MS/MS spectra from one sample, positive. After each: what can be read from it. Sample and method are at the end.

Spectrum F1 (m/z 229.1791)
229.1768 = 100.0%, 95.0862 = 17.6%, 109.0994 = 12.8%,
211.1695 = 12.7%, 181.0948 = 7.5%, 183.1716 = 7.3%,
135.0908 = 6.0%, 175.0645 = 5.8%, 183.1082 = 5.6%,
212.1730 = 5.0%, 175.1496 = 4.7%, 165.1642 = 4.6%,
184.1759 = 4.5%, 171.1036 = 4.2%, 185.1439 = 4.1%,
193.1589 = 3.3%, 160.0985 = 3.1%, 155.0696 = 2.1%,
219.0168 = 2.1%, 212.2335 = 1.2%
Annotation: Ion formula C13H25O3+; adduct and structure open. It comes off at 4.8 min.

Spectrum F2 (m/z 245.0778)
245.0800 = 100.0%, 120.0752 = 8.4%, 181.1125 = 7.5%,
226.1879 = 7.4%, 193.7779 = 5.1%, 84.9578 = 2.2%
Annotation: Ion formula C12H14NaO4+; adduct and structure open. This ion alone may not settle the call. It comes off at 4.7 min.

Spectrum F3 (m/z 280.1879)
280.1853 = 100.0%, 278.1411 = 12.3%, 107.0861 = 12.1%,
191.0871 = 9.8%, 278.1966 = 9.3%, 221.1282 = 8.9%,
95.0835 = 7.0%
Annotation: Best ion formula, uncertain: C14H27NNaO3+. This ion alone may not settle the call. It comes off at 5.0 min.

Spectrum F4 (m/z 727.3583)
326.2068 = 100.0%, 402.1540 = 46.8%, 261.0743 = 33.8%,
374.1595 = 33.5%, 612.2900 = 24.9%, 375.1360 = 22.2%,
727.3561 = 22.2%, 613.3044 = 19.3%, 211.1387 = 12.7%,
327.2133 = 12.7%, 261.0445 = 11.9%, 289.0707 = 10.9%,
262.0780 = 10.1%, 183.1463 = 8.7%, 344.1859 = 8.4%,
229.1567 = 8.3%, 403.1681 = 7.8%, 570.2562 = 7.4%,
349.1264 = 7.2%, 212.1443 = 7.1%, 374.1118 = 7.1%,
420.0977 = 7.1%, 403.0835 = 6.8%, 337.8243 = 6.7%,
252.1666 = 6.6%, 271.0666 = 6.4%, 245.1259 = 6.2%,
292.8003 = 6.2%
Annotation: No annotation. It comes off at 4.9 min.

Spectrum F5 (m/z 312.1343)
312.1355 = 100.0% <precursor>, 266.1283 = 78.2% <C16H16N3O+ loss of CH2O2>, 185.0708 = 29.3% <C11H9N2O+>,
267.1331 = 24.5%, 167.0602 = 21.8% <C11H7N2+>, 248.1197 = 18.0% <C16H14N3+ loss of CH2O2 + H2O>,
213.0601 = 12.7%, 186.0761 = 10.6%, 277.2178 = 9.5%,
195.0597 = 8.9%, 266.2324 = 7.8%, 225.0910 = 6.4% <C15H13O2+ loss of C2H5N3O>,
177.0501 = 6.0%, 214.0067 = 5.8%, 175.1059 = 5.5%,
253.1380 = 5.1%, 279.0515 = 5.1%, 153.1516 = 4.8%,
172.1027 = 4.5%, 295.2103 = 4.4%, 177.1627 = 4.3%,
214.0515 = 4.2% <C12H8NO3+ loss of C5H10N2>, 272.2717 = 4.1%, 184.0696 = 4.0% <C7H10N3O3+>,
210.1060 = 3.9%, 271.2566 = 3.9%, 307.0691 = 3.8%,
194.0713 = 3.7% <C12H8N3+>
Annotation: Likely formula C17H17N3O3 ([M+H]+, ion C17H18N3O3+). It comes off at 4.9 min.
Possible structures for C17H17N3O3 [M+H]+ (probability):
- CC(C)C(NC(=O)c1nccc2c1[nH]c1ccccc12)C(=O)O (in silico), p=9%
- CC(C)C(NC(=O)c1cc2c(cn1)[nH]c1ccccc12)C(=O)O, p=5%
- none of these, p=86%

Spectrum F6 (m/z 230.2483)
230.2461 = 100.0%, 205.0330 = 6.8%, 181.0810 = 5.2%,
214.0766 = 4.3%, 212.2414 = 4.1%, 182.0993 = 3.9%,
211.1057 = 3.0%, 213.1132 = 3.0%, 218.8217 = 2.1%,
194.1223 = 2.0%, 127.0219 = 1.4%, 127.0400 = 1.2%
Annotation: Best ion formula, uncertain: C14H32NO+. This scan alone may not settle the call. It comes off at 4.7 min.

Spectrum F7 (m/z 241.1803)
241.1796 = 100.0% <precursor>, 223.1683 = 78.1% <C14H23O2+ loss of H2O>, 205.1494 = 28.1%,
95.0881 = 27.3%, 105.0311 = 24.0%, 187.1470 = 19.0% <C14H19+ loss of 3 H2O>,
224.1712 = 10.7%
Annotation: Best ion formula, uncertain: C14H25O3+. It comes off at 4.8 min.

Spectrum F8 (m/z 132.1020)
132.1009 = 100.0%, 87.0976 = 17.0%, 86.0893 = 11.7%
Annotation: Ion formula C6H14NO2+; adduct and structure open. This scan alone may not settle the call. It comes off at 4.8 min.

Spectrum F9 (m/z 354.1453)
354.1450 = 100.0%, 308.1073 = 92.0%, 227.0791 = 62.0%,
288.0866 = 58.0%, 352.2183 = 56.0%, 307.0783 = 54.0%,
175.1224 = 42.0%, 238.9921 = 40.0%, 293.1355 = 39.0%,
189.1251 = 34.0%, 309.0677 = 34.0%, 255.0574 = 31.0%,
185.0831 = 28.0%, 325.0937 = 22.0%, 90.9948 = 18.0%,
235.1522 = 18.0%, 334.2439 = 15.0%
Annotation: Tentative formulas, best first: C19H20N3O4+, score 0.15. It comes off at 4.8 min.

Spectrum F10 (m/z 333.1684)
333.1656 = 100.0% <precursor>, 220.1245 = 39.1%, 258.1458 = 17.6%,
167.0672 = 12.9% <C7H12NaO3+>, 297.2396 = 9.7%, 83.0895 = 9.4%,
305.1520 = 9.0%, 212.1048 = 8.2%, 313.0973 = 8.2%,
195.1216 = 7.3% <C8H19O5+>, 331.2080 = 7.3%
Annotation: Best ion formula, uncertain: C17H26NaO5+. This ion alone may not settle the call. It comes off at 4.9 min.

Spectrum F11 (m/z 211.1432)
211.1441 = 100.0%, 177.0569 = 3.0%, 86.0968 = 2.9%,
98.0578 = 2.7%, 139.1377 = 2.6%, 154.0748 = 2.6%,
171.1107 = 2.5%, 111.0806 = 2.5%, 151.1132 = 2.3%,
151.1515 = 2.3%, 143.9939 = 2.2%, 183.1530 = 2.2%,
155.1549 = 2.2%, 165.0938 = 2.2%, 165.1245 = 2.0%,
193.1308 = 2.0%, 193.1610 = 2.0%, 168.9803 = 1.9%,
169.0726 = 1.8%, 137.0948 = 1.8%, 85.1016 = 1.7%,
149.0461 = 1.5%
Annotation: Best ion formula, uncertain: C11H19N2O2+. It comes off at 4.7 min.

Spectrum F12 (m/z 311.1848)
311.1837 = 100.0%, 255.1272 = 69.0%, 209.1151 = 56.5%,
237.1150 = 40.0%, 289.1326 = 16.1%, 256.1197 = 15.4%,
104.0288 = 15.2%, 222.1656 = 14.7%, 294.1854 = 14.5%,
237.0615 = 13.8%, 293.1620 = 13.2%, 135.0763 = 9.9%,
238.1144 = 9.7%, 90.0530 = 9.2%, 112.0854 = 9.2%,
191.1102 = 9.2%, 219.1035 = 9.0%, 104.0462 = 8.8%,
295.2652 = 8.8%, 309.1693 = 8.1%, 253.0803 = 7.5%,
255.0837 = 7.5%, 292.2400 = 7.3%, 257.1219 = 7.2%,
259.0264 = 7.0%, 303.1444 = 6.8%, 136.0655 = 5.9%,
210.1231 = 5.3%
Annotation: Best ion formula, uncertain: C17H27O5+. This scan alone may not settle the call. Much of the strong signal is not assigned to this ion. It comes off at 4.9 min.

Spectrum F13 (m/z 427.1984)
280.1404 = 100.0%, 308.1352 = 77.4%, 255.0693 = 24.6% <C9H11N4O5+>,
309.1470 = 17.7%, 102.0539 = 17.4% <C4H8NO2+>, 94.0311 = 14.4%,
244.1335 = 12.8% <C15H18NO2+>, 365.1653 = 12.6%, 281.1115 = 12.3% <C13H17N2O5+>,
410.3217 = 12.3%, 167.0620 = 11.6% <C11H7N2+>, 119.0876 = 11.2%,
335.2151 = 11.2%, 423.0701 = 10.7%, 254.1487 = 10.5% <C12H20N3O3+>,
197.1177 = 10.0% <C11H17O3+>, 236.1000 = 9.3% <C11H14N3O3+>, 337.1186 = 9.3% <C19H17N2O4+ loss of C3H10N2O>,
339.1083 = 8.8% <C17H15N4O4+ loss of C5H12O>, 392.1679 = 8.8%, 408.1662 = 8.6%,
277.0523 = 8.4%, 281.1563 = 8.1% <C19H21O2+>, 273.1192 = 7.9% <C10H17N4O5+>,
242.2277 = 6.0%, 421.1457 = 5.8%, 215.1454 = 5.6%,
183.0512 = 4.9% <C6H7N4O3+>
Annotation: Likely formula C22H26N4O5 ([M+H]+, ion C22H27N4O5+). This scan alone may not settle the call. It comes off at 4.8 min.
Possible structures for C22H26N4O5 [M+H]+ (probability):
- CC(C)CC(NC(=O)c1cc2c(cn1)[nH]c1ccccc12)C(=O)NC(C(=O)O)C(C)O, p=5%
- CCC(C)C(NC(=O)c1cc2c(cn1)[nH]c1ccccc12)C(=O)NC(C(=O)O)C(C)O, p=5%
- none of these, p=90%

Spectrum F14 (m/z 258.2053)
132.1016 = 100.0% <C6H14NO2+>, 258.2029 = 79.4%, 86.0944 = 22.7% <C5H12N+>,
212.2006 = 20.0% <C13H26NO+ loss of CH2O2>, 240.1932 = 12.4% <C14H26NO2+ loss of H2O>, 133.1033 = 12.1%,
127.1089 = 9.7%, 161.1288 = 4.8%, 213.1575 = 3.6%,
198.1343 = 3.5%, 197.1287 = 3.3%, 124.0746 = 3.3%,
139.1111 = 3.0%, 110.1026 = 2.9%, 128.9334 = 2.6%,
181.1249 = 2.6%, 213.1934 = 2.5%, 241.1943 = 2.5%,
197.1172 = 2.0%, 197.0728 = 1.7%, 213.2115 = 1.6%,
127.0830 = 1.5%, 132.1701 = 1.3%, 219.2108 = 1.3%,
241.1506 = 1.3%, 148.1153 = 1.0%, 206.9245 = 1.0%
Annotation: Likely formula C14H27NO3 ([M+H]+, ion C14H28NO3+). This scan alone may not settle the call. It comes off at 5.0 min.
Possible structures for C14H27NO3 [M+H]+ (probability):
- Leu-C8:0, CCCCCCCC(=O)NC(CC(C)C)C(=O)O, p=6%
- 3-methyl-2-(octanoylamino)pentanoic acid, CCCCCCCC(=O)NC(C(=O)O)C(C)CC (in silico), p=4%
- none of these, p=90%

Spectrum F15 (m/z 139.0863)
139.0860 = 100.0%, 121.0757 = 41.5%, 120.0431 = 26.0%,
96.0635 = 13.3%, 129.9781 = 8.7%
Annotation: Likely formula C7H10N2O ([M+H]+, ion C7H11N2O+). It comes off at 4.8 min.

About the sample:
Species: Staphylococcus epidermidis
Acquired on: maXis
Study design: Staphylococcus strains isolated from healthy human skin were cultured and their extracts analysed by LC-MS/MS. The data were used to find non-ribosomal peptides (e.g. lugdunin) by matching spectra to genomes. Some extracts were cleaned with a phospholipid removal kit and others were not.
Setting: healthy human skin isolate
Extract: methanol
Material: bacterial culture supernatant extract
Medium: Tryptic Soy Broth
Dataset: Staphylococcus healthy skin isolates
Accession: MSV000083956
